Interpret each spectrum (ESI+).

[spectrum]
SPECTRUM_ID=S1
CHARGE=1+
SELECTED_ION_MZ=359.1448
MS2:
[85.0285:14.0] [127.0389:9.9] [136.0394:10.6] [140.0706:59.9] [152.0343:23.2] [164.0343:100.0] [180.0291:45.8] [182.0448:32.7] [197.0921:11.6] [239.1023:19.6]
Neutral losses: C6H10O5 to 197.0921. Peaks explained: 239.1023 C11H15N2O4+, 182.0448 C8H8NO4+, 180.0291 C8H6NO4+, 164.0343 C8H6NO3+, 152.0343 C7H6NO3+, 140.0706 C7H10NO2+. Tentative composition C15H23N2O8+. Observed at 0.8 min.

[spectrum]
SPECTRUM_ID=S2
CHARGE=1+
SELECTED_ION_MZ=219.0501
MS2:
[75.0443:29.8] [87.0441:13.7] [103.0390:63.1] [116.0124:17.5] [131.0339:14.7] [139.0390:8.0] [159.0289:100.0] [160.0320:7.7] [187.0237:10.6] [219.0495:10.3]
Neutral losses: CH4O to 187.0237, C2H4O2 to 159.0289. Main product ions: 159.0289 C6H7O5+, 103.0390 C4H7O3+, 75.0443 C3H7O2+. C8H11O7+; most likely C8H10O7 as [M+H]+. No structure assigned. Observed at 0.7 min.

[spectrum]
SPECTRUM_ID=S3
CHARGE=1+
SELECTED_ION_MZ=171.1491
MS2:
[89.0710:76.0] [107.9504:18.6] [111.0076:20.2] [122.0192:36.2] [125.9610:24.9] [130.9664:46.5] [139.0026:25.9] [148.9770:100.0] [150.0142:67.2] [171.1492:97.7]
Tentative composition C9H19N2O+. The call may need more than this one scan. Some main peaks are unassigned, so the spectrum may be mixed. Observed at 0.7 min.

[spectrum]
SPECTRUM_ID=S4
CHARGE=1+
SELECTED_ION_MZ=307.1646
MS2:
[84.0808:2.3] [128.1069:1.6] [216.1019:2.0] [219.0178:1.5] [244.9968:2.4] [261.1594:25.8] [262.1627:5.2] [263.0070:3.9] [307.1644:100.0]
Neutral losses: CH2O2 to 261.1594. Tentative composition C16H23N2O4+. A better scan would help confirm this. Observed at 0.7 min.

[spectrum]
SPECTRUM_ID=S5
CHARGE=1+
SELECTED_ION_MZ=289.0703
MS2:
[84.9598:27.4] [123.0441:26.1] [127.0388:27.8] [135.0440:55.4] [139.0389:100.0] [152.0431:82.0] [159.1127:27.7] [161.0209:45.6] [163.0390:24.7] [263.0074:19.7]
Fragments with one fitting formula: 123.0441 C7H7O2+. No formula scored well. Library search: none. Observed at 0.7 min.

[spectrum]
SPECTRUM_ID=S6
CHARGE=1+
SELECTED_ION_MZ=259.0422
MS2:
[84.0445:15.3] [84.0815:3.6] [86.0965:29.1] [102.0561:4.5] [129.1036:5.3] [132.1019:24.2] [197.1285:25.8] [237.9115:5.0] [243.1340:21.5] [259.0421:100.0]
Fragments with one fitting formula: 84.0445 C4H6NO+. Commonly read as 84.0445 (glutamate or glutamine fragment), though other structures fit. No formula scored well. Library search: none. Observed at 0.7 min.

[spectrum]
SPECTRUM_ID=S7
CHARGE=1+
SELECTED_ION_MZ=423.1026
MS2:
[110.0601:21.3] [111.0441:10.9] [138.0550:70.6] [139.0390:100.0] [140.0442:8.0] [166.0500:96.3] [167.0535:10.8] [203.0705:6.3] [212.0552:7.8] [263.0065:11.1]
Tentatively DIMBOA, COc1ccc2c(c1)OC(O)C(=O)N2O (C9H9NO5, [2M+H]+). This ion alone may not settle the call. Observed at 0.7 min.

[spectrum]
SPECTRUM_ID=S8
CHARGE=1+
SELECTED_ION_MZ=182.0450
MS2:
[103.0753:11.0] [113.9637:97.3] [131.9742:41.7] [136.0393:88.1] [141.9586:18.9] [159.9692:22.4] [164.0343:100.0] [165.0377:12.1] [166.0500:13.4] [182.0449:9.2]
Neutral losses: H2O to 164.0343, CH2O2 to 136.0393. Assigned ions: 164.0343 C8H6NO3+, 136.0393 C7H6NO2+. Likely DIBOA, O=C1C(O)Oc2ccccc2N1O or a close isomer (C8H7NO4, [M+H]+). Some main peaks are unassigned, so the spectrum may be mixed. Observed at 0.7 min.

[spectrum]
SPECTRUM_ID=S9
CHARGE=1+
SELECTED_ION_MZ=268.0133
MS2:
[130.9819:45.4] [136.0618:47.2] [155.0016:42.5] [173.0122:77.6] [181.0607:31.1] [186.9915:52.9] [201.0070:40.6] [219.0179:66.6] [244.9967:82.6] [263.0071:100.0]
Probably not a sample metabolite as such: calcium adduct ion, CaC10H9N2O3Na+. Observed at 0.6 min.

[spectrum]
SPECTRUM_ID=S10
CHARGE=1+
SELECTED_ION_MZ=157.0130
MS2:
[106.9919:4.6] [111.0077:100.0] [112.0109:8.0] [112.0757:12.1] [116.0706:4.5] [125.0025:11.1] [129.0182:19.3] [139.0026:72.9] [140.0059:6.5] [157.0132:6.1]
Neutral losses: H2O to 139.0026, CO to 129.0182, CH2O2 to 111.0077. Ion formula C6H5O5+; adduct and structure open. A better scan would help confirm this. Observed at 0.7 min.
Chance of each structure: Citric acid, O=C(O)CC(O)(CC(=O)O)C(=O)O as [M+H-2H2O]+ 30%; 2-(2,5-dioxofuran-3-yl)acetic acid, O=C(O)CC1=CC(=O)OC1=O as [M+H]+ 15%; 2,6-dioxo-3H-pyran-5-carboxylic acid, O=C1CC=C(C(=O)O)C(=O)O1 as [M+H]+ 8%; O=C1C=C(C(=O)O)CC(=O)O1 as [M+H]+ 7%; 2-(3-hydroxy-5-oxofuran-2-ylidene)acetic acid, O=C(O)C=C1OC(=O)C=C1O as [M+H]+ 3%; none of these 37%

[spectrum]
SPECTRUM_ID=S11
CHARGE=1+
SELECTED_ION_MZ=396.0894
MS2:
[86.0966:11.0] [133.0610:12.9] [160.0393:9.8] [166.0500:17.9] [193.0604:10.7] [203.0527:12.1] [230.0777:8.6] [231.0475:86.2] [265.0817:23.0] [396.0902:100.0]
Likely DIMBOA + O-Hex, COc1ccc2c(c1)OC(OC1OC(CO)C(O)C(O)C1O)C(=O)N2O or a close isomer (C15H19NO10, [M+Na]+). A better scan would help confirm this. Observed at 0.7 min.
Chance of each structure for C15H19NO10 [M+Na]+: DIMBOA + O-Hex, COc1ccc2c(c1)OC(OC1OC(CO)C(O)C(O)C1O)C(=O)N2O 78%; none of these 22%

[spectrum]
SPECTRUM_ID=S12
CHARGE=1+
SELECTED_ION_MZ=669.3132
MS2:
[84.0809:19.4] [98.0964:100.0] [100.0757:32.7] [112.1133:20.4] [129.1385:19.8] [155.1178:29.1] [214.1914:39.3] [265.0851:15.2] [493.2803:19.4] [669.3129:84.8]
Neutral losses: C6H8O6 to 493.2803. Fragment formulas: 214.1914 C11H24N3O+, 98.0964 C6H12N+. C34H45N4O10+; most likely C34H44N4O10 as [M+H]+. No structure assigned. Observed at 0.7 min.

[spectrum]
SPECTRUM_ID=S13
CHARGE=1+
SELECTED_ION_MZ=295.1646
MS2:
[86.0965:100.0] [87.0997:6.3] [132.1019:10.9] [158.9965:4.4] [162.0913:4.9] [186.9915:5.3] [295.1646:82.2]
Likely H-Leu-Tyr-OH, CC(C)CC(N)C(=O)NC(Cc1ccc(O)cc1)C(=O)O or a close isomer (C15H22N2O4, [M+H]+). A better scan would help confirm this. Observed at 0.7 min.
Chance of each structure for C15H22N2O4 [M+H]+: H-Leu-Tyr-OH, CC(C)CC(N)C(=O)NC(Cc1ccc(O)cc1)C(=O)O 17%; Ile-Tyr, CCC(C)C(N)C(=O)NC(Cc1ccc(O)cc1)C(=O)O 11%; none of these 72%

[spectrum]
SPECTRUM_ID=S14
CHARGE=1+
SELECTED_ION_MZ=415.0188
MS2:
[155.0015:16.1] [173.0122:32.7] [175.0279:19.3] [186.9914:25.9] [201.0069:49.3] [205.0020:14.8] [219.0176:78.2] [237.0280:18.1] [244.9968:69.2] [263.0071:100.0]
Reads as metal adduct ion. Observed at 0.7 min.

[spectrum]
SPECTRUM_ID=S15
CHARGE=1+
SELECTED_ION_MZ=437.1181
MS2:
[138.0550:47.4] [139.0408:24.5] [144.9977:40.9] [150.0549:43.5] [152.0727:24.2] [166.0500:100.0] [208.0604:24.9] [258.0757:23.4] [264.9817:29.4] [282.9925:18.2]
Fragments with one fitting formula: 138.0550 C7H8NO2+. No formula scored well. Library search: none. Observed at 0.7 min.

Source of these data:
Organism or sample type: Zea mays
Acquired on: Q-Exactive
Preparation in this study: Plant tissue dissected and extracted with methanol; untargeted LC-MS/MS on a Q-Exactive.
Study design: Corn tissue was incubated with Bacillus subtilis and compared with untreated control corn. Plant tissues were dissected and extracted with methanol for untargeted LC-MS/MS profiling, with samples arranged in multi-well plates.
Extract: methanol
Material: corn plant tissue
Treatment: untreated control
Project: Corn-Bacillus Interaction V
MassIVE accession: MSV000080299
